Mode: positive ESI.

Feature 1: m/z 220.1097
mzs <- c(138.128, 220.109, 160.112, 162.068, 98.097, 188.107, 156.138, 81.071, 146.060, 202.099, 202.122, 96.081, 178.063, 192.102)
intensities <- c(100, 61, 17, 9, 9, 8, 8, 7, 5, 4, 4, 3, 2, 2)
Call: Likely formula C9H18NO3P ([M+H]+, ion C9H19NO3P+). A better scan would help confirm this. RT 220 s.

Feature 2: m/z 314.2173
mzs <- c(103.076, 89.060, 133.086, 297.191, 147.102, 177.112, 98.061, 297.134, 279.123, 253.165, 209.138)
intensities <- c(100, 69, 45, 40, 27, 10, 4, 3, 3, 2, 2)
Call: Losses from the precursor: NH3 to 297.191. [M+NH4]+ of C13H28O7, probably hexaethylene glycol monomethyl ether, COCCOCCOCCOCCOCCOCCO. Likely class: Organooxygen compounds. RT 219 s.
Ranked candidates for C13H28O7 [M+NH4]+: hexaethylene glycol monomethyl ether, COCCOCCOCCOCCOCCOCCO (80%) | other (20%)

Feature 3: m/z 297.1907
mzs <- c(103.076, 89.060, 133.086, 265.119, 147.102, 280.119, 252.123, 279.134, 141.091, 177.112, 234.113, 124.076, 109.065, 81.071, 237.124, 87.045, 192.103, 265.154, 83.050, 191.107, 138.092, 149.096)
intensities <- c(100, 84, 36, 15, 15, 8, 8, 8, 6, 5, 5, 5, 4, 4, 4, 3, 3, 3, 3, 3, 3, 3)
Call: Tentatively hexaethylene glycol monomethyl ether, COCCOCCOCCOCCOCCOCCO or a related isomer (C13H28O7, [M+H]+). RT 220 s.
Ranked candidates for C13H28O7 [M+H]+: hexaethylene glycol monomethyl ether, COCCOCCOCCOCCOCCOCCO (37%) | other (63%)

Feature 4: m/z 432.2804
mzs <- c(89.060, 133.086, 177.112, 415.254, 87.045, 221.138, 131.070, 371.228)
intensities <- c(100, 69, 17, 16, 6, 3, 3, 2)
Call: [M+NH4]+ of C18H38O10, probably Nonaethylene glycol, OCCOCCOCCOCCOCCOCCOCCOCCOCCO. RT 222 s.
Ranked candidates for C18H38O10 [M+NH4]+: Nonaethylene glycol, OCCOCCOCCOCCOCCOCCOCCOCCOCCO (88%) | other (12%)

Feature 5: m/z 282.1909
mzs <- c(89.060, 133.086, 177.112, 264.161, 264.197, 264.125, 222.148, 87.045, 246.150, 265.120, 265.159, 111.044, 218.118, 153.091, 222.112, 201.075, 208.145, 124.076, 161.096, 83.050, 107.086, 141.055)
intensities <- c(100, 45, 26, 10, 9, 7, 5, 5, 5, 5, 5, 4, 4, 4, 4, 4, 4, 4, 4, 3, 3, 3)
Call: Likely formula C12H24O6 ([M+NH4]+, ion C12H28NO6+). RT 208 s.
Ranked candidates for C12H24O6 [M+NH4]+: 18-Crown-6, C1COCCOCCOCCOCCOCCO1 (12%) | other (88%)

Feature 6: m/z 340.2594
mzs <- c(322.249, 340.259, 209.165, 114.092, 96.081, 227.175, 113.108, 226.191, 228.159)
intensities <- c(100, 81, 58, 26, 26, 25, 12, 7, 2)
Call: Losses from the precursor: H2O to 322.249. [M+H]+ of C18H33N3O3, probably O=C1CCCCCNC(=O)CCCCCNC(=O)CCCCCN1. Likely class: Lactams. RT 221 s.
Ranked candidates for C18H33N3O3 [M+H]+: O=C1CCCCCNC(=O)CCCCCNC(=O)CCCCCN1 (75%) | other (25%)

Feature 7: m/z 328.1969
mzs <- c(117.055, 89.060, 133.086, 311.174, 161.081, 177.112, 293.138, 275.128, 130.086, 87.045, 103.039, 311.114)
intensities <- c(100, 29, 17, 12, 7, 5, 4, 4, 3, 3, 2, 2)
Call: Tentatively COC(=O)COCCOCCOCCOCCOCCO or a related isomer (C13H26O8, [M+NH4]+). RT 218 s.
Ranked candidates for C13H26O8 [M+NH4]+: COC(=O)COCCOCCOCCOCCOCCO (24%) | other (76%)

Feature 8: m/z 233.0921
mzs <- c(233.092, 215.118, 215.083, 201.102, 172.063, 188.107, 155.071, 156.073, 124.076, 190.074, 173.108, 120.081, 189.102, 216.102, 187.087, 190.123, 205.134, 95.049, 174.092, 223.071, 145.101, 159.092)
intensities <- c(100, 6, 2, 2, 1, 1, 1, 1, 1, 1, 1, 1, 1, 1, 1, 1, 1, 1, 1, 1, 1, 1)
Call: Losses from the precursor: CO2 to 189.102, CH2O2 to 187.087, C2H2O3 to 159.092. Ion formula probably C12H13N2O3+. RT 222 s.

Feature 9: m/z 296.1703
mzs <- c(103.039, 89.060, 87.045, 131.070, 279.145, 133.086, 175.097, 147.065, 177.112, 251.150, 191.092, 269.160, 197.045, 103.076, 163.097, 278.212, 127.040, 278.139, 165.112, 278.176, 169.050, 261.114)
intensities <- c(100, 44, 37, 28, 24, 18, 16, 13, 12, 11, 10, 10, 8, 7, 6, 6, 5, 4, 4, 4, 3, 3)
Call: Losses from the precursor: NH3 to 279.145, HCN to 269.160, CH3NO to 251.150. [M+NH4]+ of C12H22O7; best candidate, uncertain: 1,4,7,10,13,16-hexaoxacyclooctadecan-2-one, O=C1COCCOCCOCCOCCOCCO1. RT 219 s.
Ranked candidates for C12H22O7 [M+NH4]+: 1,4,7,10,13,16-hexaoxacyclooctadecan-2-one, O=C1COCCOCCOCCOCCOCCO1 (65%) | other (35%)

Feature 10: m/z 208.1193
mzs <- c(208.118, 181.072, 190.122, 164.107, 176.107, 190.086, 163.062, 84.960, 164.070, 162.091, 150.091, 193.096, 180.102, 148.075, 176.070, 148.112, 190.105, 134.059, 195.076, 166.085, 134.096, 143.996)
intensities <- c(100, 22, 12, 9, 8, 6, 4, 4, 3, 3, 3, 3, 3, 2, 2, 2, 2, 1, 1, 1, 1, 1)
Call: Losses from the precursor: C2H7N to 163.062. Fragments with one fitting formula: 164.107 C10H14NO+, 150.091 C9H12NO+. No confident formula. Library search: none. RT 211 s.

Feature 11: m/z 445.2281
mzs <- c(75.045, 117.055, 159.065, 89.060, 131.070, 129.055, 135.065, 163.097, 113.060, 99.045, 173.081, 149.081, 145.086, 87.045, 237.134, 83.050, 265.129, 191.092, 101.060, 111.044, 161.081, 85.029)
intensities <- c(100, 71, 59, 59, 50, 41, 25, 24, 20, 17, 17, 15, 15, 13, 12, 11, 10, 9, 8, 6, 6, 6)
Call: Likely formula C18H36O12 ([M+H]+, ion C18H37O12+). RT 208 s.

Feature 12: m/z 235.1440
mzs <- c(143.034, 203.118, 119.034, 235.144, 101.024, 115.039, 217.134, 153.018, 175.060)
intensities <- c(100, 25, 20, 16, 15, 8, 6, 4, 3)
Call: Losses from the precursor: CH4O to 203.118. Ion formula probably C13H19N2O2+. Much of the strong signal is not assigned to this ion. RT 215 s.

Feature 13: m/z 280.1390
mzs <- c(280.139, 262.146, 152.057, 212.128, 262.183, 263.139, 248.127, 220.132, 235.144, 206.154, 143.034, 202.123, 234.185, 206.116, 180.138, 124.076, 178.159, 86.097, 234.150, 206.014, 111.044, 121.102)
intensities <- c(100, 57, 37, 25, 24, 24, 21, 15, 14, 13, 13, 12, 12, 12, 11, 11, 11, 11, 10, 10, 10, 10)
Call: Ion formula probably C11H22NO7+. Another ion of the same compound would help confirm this. RT 214 s.

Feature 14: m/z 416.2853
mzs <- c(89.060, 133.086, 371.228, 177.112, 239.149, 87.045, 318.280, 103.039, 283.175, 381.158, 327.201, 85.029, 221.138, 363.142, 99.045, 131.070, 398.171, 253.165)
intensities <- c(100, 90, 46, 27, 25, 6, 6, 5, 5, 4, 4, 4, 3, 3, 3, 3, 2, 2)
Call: Losses from the precursor: C2H7N to 371.228. Likely formula C18H38O9 ([M+NH4]+, ion C18H42NO9+). RT 215 s.
Ranked candidates for C18H38O9 [M+NH4]+: 3,6,9,12,15,18,21,24-octaoxahexacosan-1-ol, CCOCCOCCOCCOCCOCCOCCOCCOCCO (41%) | other (59%)

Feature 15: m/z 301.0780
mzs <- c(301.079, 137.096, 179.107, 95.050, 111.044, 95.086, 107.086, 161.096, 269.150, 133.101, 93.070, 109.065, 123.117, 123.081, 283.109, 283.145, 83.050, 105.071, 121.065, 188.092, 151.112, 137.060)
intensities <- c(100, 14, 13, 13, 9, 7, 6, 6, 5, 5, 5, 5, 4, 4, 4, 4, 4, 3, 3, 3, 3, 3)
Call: Fragments with one fitting formula: 137.096 C9H13O+, 111.044 C6H7O2+, 95.050 C6H7O+. No confident formula. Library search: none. RT 215 s.

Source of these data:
Source given for the study: environmental samples
MS platform: Q Exactive
This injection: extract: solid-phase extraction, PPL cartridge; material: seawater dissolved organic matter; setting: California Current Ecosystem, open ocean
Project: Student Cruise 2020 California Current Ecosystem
